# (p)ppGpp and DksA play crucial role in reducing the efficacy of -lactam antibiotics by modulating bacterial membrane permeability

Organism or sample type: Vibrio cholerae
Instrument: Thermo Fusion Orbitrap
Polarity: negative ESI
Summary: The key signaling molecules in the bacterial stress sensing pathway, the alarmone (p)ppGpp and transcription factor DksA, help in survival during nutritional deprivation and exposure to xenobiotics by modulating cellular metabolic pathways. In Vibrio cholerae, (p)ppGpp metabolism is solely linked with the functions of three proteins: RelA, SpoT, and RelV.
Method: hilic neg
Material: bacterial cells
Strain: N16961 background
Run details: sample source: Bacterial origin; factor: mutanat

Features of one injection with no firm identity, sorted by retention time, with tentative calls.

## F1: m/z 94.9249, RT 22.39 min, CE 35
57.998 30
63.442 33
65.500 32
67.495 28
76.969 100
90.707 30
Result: Reads as inorganic or metal-containing ion. A better scan would help confirm this.

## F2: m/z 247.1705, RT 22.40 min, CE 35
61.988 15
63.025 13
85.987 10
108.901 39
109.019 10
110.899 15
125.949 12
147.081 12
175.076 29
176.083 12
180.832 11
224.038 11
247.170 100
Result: Best ion formula, uncertain: C16H23O2-.

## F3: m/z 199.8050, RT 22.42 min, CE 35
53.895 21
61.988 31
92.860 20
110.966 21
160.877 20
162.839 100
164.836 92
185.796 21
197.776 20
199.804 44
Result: Reads as inorganic or metal-containing ion. A better scan would help confirm this.

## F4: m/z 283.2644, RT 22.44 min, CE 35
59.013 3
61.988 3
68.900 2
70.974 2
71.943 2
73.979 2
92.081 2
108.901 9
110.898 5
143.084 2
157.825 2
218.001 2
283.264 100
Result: Best ion formula, uncertain: C18H35O2-.

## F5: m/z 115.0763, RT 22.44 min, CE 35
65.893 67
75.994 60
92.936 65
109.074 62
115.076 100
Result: Best ion formula, uncertain: C6H11O2-. A better scan would help confirm this. Some main peaks are unassigned, so the spectrum may be mixed.

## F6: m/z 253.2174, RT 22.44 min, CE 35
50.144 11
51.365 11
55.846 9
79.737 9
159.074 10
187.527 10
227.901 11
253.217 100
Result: Best ion formula, uncertain: C16H29O2-. A better scan would help confirm this.

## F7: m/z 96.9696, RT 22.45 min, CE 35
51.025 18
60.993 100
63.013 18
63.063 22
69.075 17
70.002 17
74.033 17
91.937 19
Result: Best ion formula, uncertain: CH2ClO3-. A better scan would help confirm this. Some main peaks are unassigned, so the spectrum may be mixed.

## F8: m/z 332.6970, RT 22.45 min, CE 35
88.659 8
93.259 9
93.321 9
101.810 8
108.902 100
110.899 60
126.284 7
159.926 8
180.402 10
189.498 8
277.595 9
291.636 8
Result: Reads as inorganic or metal-containing ion. A better scan would help confirm this.

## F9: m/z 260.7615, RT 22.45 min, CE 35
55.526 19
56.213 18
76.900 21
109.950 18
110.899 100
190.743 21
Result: Reads as inorganic or metal-containing ion. A better scan would help confirm this.

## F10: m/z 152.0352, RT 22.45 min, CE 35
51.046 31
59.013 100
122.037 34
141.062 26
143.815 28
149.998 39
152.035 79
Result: The ion is C7H6NO3-. A better scan would help confirm this.

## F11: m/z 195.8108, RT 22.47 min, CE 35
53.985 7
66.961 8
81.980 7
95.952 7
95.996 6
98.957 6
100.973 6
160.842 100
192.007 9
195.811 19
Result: Reads as inorganic or metal-containing ion.

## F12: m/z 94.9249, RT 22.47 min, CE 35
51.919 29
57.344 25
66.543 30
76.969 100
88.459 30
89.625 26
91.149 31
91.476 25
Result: Reads as inorganic or metal-containing ion.

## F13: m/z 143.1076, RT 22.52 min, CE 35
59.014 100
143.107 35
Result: Likely formula C8H16O2 ([M-H]-, ion C8H15O2-). A better scan would help confirm this.
Peak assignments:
  143.107 precursor
  59.014 C2H3O2- loss of C6H12
Structure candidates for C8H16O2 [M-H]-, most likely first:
  Hexyl acetate, CCCCCCOC(C)=O: 0.22
  none of these: 0.78

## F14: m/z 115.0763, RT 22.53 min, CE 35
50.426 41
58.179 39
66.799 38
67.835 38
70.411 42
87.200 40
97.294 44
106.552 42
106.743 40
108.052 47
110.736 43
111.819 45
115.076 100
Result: Best ion formula, uncertain: C6H11O2-. A better scan would help confirm this. Some main peaks are unassigned, so the spectrum may be mixed.

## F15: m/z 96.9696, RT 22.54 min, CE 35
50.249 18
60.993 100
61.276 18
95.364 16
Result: Best ion formula, uncertain: CH2ClO3-. A better scan would help confirm this.
Peak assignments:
  60.993 CHO3- loss of HCl
Structure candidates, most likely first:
  Carbonic acid, O=C(O)O as [M+Cl]-: 0.20
  chloromethanetriol, OC(O)(O)Cl as [M-H]-: 0.09
  none of these: 0.71
